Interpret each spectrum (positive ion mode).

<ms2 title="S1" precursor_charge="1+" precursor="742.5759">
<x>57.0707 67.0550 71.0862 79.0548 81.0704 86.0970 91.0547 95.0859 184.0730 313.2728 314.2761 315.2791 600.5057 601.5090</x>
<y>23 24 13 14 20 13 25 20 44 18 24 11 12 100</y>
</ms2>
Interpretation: Probably PC O-34:3, C42H80NO7P, as [M+H]+. This scan alone may not settle the call. The spectrum may be mixed. Retention time: 437 s. Collision energy 40.
Peak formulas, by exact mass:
57.0707 C4H9+
67.0550 C5H7+
71.0862 C5H11+
79.0548 C6H7+
81.0704 C6H9+
86.0970 C5H12N+
91.0547 C7H7+
95.0859 C7H11+
313.2728 C19H37O3+

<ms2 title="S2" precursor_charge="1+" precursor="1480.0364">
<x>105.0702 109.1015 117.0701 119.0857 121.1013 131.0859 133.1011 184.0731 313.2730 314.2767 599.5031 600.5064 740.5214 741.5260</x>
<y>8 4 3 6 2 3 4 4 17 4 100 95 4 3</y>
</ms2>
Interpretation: Composition C82H149N2O16P2+; not identified further. This ion alone may not settle the call. Some main peaks are unassigned, so the spectrum may be mixed. Retention time: 440 s. Collision energy 40.

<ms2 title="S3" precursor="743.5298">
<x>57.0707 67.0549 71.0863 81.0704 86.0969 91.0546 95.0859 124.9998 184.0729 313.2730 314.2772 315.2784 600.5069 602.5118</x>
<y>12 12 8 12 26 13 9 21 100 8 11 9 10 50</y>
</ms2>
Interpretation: Ion formula probably C40H76N2O8P+. Retention time: 438 s. Collision energy 40.
Peak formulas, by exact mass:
57.0707 C4H9+
67.0549 C5H7+
71.0863 C5H11+
81.0704 C6H9+
86.0969 C5H12N+
91.0546 C7H7+
95.0859 C7H11+
124.9998 C2H6O4P+
313.2730 C19H37O3+

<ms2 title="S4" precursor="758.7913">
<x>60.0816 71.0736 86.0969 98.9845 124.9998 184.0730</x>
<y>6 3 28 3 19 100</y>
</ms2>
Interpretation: Fragments with one fitting formula: 86.0969 C5H12N+, 60.0816 C3H10N+. No formula scored well. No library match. The spectrum may be mixed. Retention time: 429 s. Collision energy 40.

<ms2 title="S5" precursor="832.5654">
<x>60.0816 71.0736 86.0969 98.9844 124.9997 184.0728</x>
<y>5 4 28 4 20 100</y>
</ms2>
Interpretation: Ion formula probably C44H83NO11P+. Likely class: Glycerophospholipids. The spectrum may be mixed. Retention time: 428 s. Collision energy 40.
Peak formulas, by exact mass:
60.0816 C3H10N+
86.0969 C5H12N+
124.9997 C2H6O4P+

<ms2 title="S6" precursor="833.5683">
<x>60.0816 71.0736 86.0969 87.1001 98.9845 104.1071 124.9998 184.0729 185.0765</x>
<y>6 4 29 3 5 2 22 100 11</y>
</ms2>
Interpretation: Ion formula probably C44H83NO11P+. Likely class: Glycerophospholipids. The selected precursor is its M+1 isotope peak. The spectrum may be mixed. Retention time: 426 s. Collision energy 40.

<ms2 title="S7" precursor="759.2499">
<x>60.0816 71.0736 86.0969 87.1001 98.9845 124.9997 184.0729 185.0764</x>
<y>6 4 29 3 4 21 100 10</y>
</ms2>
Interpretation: Fragments with one fitting formula: 86.0969 C5H12N+, 60.0816 C3H10N+. No formula scored well. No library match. The spectrum may be mixed. Retention time: 428 s. Collision energy 40.

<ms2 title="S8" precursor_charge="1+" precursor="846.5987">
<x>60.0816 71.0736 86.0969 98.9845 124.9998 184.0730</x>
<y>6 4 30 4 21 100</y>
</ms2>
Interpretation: Ion formula probably C49H85NO8P+. Likely class: Glycerophospholipids. Retention time: 440 s. Collision energy 40.
Peak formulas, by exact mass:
60.0816 C3H10N+
86.0969 C5H12N+
98.9845 H4O4P+
124.9998 C2H6O4P+

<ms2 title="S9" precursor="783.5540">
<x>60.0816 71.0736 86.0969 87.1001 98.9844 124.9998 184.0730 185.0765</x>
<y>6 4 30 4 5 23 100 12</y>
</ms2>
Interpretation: Fragments with one fitting formula: 86.0969 C5H12N+, 60.0816 C3H10N+. No formula scored well. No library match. The spectrum may be mixed. Retention time: 441 s. Collision energy 40.

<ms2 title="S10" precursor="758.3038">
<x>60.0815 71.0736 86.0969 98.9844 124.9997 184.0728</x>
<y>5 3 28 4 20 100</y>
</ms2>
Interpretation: Fragments with one fitting formula: 86.0969 C5H12N+, 60.0815 C3H10N+. No formula scored well. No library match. The spectrum may be mixed. Retention time: 428 s. Collision energy 40.

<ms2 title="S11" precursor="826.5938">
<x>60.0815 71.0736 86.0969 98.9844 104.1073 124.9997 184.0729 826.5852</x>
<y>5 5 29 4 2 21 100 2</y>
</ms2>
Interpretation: Ion C46H85NO9P+, likely [M+H]+ of C46H84NO9P; structure open. Likely class: Glycerophospholipids. Retention time: 426 s. Collision energy 40.
Peak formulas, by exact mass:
60.0815 C3H10N+
86.0969 C5H12N+
124.9997 C2H6O4P+

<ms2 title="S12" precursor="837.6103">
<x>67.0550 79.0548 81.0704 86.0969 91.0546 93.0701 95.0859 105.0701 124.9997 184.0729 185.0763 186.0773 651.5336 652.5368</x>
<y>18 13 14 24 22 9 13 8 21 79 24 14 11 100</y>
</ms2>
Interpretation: Ion formula probably C47H86N2O8P+. The spectrum may be mixed. Retention time: 428 s. Collision energy 40.
Peak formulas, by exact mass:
67.0550 C5H7+
79.0548 C6H7+
81.0704 C6H9+
86.0969 C5H12N+
91.0546 C7H7+
93.0701 C7H9+
95.0859 C7H11+
105.0701 C8H9+
124.9997 C2H6O4P+

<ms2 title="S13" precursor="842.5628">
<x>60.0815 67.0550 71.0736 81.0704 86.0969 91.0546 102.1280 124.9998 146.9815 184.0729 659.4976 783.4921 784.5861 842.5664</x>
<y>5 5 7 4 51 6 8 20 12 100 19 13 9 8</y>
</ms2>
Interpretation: Ion formula probably C47H82NNaO8P+. Likely class: Glycerophospholipids. Retention time: 438 s. Collision energy 40.
Peak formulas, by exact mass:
60.0815 C3H10N+
67.0550 C5H7+
81.0704 C6H9+
86.0969 C5H12N+
91.0546 C7H7+
102.1280 C6H16N+
146.9815 C2H5NaO4P+
783.4921 C44H73NaO8P+ (loss of C3H9N)
842.5664 C47H82NNaO8P+ (precursor)

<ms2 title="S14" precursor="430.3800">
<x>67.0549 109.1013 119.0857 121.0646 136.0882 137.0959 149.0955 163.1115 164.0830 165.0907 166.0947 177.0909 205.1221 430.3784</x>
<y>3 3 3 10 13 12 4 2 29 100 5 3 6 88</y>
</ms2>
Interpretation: Ranked ion formulas (unconfirmed): C27H48N3O+, score 0.09. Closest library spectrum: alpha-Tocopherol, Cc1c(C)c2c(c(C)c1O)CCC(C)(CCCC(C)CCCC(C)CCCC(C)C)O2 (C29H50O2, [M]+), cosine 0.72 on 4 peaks; too weak to name it. Retention time: 431 s. Collision energy 40.

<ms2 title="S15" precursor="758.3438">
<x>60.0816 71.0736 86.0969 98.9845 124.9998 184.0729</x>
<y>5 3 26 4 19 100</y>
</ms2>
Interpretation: Fragments with one fitting formula: 86.0969 C5H12N+, 60.0816 C3H10N+. No formula scored well. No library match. The spectrum may be mixed. Retention time: 429 s. Collision energy 40.

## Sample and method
Organism or sample type: Mus musculus
Instrument: Thermo Q Exactive Plus Orbitrap
This injection: time: 2 weeks post-surgery; material: heart; method: positive ion mode, reversed phase C18; genotype: Fgf21 floxed control (wild type); treatment: transverse aortic constriction; sample source: Heart
Project: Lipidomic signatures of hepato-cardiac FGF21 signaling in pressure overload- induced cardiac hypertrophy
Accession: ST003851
